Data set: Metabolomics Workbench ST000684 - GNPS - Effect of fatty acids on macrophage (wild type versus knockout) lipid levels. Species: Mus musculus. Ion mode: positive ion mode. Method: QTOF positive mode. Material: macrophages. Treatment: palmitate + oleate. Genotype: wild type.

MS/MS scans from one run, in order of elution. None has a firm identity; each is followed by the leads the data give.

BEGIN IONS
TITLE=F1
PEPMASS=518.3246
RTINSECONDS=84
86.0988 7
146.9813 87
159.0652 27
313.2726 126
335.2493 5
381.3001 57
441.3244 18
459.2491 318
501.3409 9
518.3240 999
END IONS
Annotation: Probably LPC 16:0, C24H50NO7P, as [M+Na]+. Confidence 0.78.
Peak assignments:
m/z 146.9813 C2H5NaO4P+
m/z 159.0652 C7H11O4+
m/z 313.2726 C19H37O3+
m/z 459.2491 C21H41NaO7P+ loss of C3H9N
m/z 518.3240 C24H50NNaO7P+ precursor

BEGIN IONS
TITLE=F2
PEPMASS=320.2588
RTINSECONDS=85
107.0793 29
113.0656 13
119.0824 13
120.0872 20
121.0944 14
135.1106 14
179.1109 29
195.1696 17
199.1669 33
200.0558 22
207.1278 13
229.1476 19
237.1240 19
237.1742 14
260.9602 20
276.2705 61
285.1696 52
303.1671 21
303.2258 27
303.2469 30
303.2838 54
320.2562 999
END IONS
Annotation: Ion formula C20H34NO2+; adduct and structure open.

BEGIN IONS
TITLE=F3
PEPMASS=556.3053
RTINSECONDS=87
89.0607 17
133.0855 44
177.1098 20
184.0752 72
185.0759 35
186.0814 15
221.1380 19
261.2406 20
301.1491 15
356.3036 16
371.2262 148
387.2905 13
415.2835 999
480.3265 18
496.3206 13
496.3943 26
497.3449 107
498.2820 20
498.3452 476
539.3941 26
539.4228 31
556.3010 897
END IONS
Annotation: Ion formula probably C28H47NO8P+. Likely class: Glycerophospholipids. Confidence 0.75.
Peak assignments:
m/z 184.0752 C12H10NO+
m/z 371.2262 C26H29NO+•
m/z 415.2835 C26H39O4+ loss of C2H8NO4P
m/z 556.3010 C28H47NO8P+ precursor

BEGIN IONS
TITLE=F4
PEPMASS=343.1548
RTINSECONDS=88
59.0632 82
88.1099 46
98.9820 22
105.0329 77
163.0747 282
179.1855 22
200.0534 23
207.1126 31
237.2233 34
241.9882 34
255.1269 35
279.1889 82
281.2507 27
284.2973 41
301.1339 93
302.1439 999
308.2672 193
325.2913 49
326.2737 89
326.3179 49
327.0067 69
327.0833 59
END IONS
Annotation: Ion formula probably C20H23O5+. This ion alone may not settle the call. Much of the strong signal is not assigned to this ion.

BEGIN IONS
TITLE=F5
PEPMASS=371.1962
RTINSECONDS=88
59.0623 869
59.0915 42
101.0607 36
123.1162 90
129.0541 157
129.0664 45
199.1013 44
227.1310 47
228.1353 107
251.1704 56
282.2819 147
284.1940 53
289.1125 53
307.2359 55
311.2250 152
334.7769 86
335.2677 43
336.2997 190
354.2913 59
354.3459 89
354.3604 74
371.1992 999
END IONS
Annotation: Ion formula probably C21H27N2O4+. This ion alone may not settle the call.

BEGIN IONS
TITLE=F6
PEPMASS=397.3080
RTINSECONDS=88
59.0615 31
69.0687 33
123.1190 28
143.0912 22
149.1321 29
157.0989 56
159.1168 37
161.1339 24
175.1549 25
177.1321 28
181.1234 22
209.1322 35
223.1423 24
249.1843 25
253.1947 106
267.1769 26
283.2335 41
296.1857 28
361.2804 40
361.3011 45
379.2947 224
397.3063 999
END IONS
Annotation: Low-mass fragments fit 159.1168 C12H15+, 149.1321 C11H17+. Tentative formulas, best first: C22H41N2O4+ (score 0.45, explains 42%). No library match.

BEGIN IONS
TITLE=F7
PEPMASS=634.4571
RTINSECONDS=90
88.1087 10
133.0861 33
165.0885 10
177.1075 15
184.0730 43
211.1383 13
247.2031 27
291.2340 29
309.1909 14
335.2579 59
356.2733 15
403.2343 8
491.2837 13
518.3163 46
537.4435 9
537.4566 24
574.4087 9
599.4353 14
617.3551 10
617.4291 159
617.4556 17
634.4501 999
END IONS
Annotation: Ion formula probably C33H64NO10+. A better scan would help confirm this. Confidence 0.50.
Possible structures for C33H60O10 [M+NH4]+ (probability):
0.29 Nonoxynol-9, CCCCCCCCCc1ccc(OCCOCCOCCOCCOCCOCCOCCOCCOCCO)cc1
0.03 CCC(C)CCC(CC)c1ccc(OCCOCCOCCOCCOCCOCCOCCOCCOCCO)cc1
0.03 CCC(C)CC(C)(CC)c1ccc(OCCOCCOCCOCCOCCOCCOCCOCCOCCO)cc1
0.65 other
Peak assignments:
m/z 133.0861 C6H13O3+
m/z 184.0730 C9H12O4+•
m/z 309.1909 C14H29O7+
m/z 335.2579 C21H35O3+
m/z 403.2343 C20H35O8+
m/z 491.2837 C24H43O10+ loss of C9H21N
m/z 617.4291 C33H61O10+ loss of NH3
m/z 634.4501 C33H64NO10+ precursor

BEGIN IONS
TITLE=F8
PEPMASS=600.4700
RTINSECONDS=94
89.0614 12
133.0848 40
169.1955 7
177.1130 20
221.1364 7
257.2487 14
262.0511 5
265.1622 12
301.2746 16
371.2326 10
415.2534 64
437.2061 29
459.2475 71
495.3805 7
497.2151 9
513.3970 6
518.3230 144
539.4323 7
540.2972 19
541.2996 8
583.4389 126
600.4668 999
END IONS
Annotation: Ion formula C30H66NO10+; adduct and structure open. A better scan would help confirm this.

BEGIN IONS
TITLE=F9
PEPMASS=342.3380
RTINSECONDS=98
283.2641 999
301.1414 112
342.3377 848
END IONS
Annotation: Tentatively hexadecanoylcholine, CCCCCCCCCCCCCCCC(=O)OCC[N+](C)(C)C or a related isomer (C21H44NO2, [M]+). Likely class: Organonitrogen compounds. Confidence 0.53.
Possible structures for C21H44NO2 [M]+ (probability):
0.53 hexadecanoylcholine, CCCCCCCCCCCCCCCC(=O)OCC[N+](C)(C)C
0.47 other
Peak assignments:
m/z 283.2641 C18H35O2+ loss of C3H9N
m/z 342.3377 C21H44NO2+ precursor

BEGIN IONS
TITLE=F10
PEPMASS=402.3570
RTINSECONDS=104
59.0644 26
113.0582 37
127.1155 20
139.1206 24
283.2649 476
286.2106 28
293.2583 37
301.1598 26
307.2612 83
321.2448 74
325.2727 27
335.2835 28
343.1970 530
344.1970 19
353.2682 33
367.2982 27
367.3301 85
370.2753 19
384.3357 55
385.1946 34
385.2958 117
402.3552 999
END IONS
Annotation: Ion formula probably C23H48NO4+. A better scan would help confirm this.

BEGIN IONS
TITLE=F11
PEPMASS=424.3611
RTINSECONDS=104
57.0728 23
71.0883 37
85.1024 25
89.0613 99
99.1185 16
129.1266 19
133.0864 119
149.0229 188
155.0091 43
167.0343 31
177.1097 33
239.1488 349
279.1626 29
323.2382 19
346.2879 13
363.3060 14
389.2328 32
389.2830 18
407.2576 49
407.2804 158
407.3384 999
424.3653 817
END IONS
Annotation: Tentatively Laureth-5, CCCCCCCCCCCCOCCOCCOCCOCCOCCO or a related isomer (C22H46O6, [M+NH4]+). Likely class: Organooxygen compounds. A better scan would help confirm this. Confidence 0.65.
Possible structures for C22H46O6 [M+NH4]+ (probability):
0.65 Laureth-5, CCCCCCCCCCCCOCCOCCOCCOCCOCCO
0.03 CCCCCCCC(C)CCCOCCOCCOCCOCCOCCO
0.03 CCCCCCCCCC(C)COCCOCCOCCOCCOCCO
0.03 CCCCCCCCC(C)CCOCCOCCOCCOCCOCCO
0.26 other
Peak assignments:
m/z 239.1488 C10H23O6+ loss of C12H27N
m/z 407.3384 C22H47O6+ loss of NH3
m/z 424.3653 C22H50NO6+ precursor

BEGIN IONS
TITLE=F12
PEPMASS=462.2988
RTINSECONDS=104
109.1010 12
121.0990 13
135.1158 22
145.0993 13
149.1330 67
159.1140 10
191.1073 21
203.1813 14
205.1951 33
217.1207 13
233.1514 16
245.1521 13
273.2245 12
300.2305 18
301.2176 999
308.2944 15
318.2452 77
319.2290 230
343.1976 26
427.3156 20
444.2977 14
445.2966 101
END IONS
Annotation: Tentatively the lipid LPE 18:1 (C23H46NO7P, [M+H-H2O]+). This ion alone may not settle the call. Confidence 0.55.
Peak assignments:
m/z 149.1330 C11H17+
m/z 301.2176 C20H29O2+ loss of C3H16NO4P

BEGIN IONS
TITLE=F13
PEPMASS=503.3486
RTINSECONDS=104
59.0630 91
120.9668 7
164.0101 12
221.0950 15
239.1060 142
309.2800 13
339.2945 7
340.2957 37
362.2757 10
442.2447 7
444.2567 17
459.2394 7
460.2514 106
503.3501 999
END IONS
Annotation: Ion formula probably C29H47N2O5+. This ion alone may not settle the call.

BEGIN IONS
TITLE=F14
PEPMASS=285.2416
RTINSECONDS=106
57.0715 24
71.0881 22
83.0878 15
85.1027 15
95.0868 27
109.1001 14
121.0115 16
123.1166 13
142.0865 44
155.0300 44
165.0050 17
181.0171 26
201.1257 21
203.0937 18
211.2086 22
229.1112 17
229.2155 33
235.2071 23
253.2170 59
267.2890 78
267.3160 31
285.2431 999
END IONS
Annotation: Ion formula probably C17H33O3+. A better scan would help confirm this.

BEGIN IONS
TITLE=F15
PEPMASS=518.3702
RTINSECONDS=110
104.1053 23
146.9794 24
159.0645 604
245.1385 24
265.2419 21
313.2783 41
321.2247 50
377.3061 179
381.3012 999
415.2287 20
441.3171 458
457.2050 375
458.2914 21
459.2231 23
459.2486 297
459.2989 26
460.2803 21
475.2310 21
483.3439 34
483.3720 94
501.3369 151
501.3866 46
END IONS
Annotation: C27H52NO8+; most likely C27H48O8 as [M+NH4]+. No structure assigned. A better scan would help confirm this. Confidence 0.81.
Possible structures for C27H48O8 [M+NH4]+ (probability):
0.14 2,3-diacetyloxypropyl 12-acetyloxyoctadecanoate, CCCCCCC(CCCCCCCCCCC(=O)OCC(COC(C)=O)OC(C)=O)OC(C)=O
0.10 2,3-diacetyloxypropyl 9-acetyloxyoctadecanoate, CCCCCCCCCC(CCCCCCCC(=O)OCC(COC(C)=O)OC(C)=O)OC(C)=O
0.07 2,3-diacetyloxypropyl 10-acetyloxyoctadecanoate, CCCCCCCCC(CCCCCCCCC(=O)OCC(COC(C)=O)OC(C)=O)OC(C)=O
0.06 1,3-diacetyloxypropan-2-yl 9-acetyloxyoctadecanoate, CCCCCCCCCC(CCCCCCCC(=O)OC(COC(C)=O)COC(C)=O)OC(C)=O
0.06 1,3-diacetyloxypropan-2-yl 12-acetyloxyoctadecanoate, CCCCCCC(CCCCCCCCCCC(=O)OC(COC(C)=O)COC(C)=O)OC(C)=O
0.57 other
Peak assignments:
m/z 159.0645 C7H11O4+
m/z 377.3061 C24H41O3+ loss of C3H11NO5
m/z 381.3012 C23H41O4+ loss of C4H11NO4
